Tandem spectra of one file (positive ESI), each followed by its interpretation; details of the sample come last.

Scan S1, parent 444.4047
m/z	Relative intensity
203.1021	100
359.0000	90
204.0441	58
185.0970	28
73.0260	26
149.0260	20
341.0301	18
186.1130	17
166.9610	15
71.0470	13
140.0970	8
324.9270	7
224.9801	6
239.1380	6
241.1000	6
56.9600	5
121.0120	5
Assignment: Tentative composition C26H54NO4+. Some main peaks are unassigned, so the spectrum may be mixed. Observed at 49.3 min.

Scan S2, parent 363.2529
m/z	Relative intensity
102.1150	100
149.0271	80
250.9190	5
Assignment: Tentative composition C22H35O4+. Some main peaks are unassigned, so the spectrum may be mixed. Observed at 49.3 min.

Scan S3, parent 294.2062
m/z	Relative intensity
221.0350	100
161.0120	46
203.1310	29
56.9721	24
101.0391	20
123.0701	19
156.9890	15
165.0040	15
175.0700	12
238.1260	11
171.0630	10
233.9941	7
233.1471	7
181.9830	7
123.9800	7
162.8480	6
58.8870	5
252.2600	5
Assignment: Tentative composition C17H28NO3+. Some main peaks are unassigned, so the spectrum may be mixed. Observed at 49.3 min.

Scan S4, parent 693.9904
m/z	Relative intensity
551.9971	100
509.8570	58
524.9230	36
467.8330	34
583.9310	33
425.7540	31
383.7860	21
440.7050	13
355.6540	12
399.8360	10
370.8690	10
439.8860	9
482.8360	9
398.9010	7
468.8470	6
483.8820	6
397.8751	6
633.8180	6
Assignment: Reads as inorganic or metal-containing ion. Confidence 0.65. Observed at 49.3 min.

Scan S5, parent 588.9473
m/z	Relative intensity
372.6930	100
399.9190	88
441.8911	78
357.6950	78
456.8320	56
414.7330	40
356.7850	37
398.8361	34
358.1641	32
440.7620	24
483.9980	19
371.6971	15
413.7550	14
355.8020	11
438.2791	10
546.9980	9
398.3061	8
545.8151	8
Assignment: Reads as inorganic or metal-containing ion. Confidence 0.65. Observed at 49.3 min.

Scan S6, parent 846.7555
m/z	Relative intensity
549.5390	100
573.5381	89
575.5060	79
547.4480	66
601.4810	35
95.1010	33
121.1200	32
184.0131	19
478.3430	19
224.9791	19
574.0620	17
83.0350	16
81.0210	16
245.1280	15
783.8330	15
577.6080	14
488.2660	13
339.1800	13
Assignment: Tentative composition C53H100NO6+. Some main peaks are unassigned, so the spectrum may be mixed. Observed at 49.3 min.

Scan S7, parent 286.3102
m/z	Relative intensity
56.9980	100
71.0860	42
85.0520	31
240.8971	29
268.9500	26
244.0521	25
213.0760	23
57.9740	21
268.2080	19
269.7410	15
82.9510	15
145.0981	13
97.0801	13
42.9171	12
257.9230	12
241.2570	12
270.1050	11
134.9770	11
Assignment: Tentative composition C18H40NO+. Some main peaks are unassigned, so the spectrum may be mixed. Observed at 49.3 min.

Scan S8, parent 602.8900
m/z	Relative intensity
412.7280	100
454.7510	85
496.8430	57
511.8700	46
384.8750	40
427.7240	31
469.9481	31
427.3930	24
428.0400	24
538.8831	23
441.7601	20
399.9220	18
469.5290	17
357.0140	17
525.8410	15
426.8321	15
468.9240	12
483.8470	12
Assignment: Reads as inorganic or metal-containing ion. Confidence 0.65. Observed at 49.3 min.

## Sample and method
Organism: Homo sapiens
Instrument: Orbitrap Eclipse
Material: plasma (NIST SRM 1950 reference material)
Method: MS/MS in quadrupole linear ion trap
Study: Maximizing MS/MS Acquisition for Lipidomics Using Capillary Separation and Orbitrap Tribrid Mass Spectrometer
Keywords: lipidomics, nanoLC, tribrid instrument
Repository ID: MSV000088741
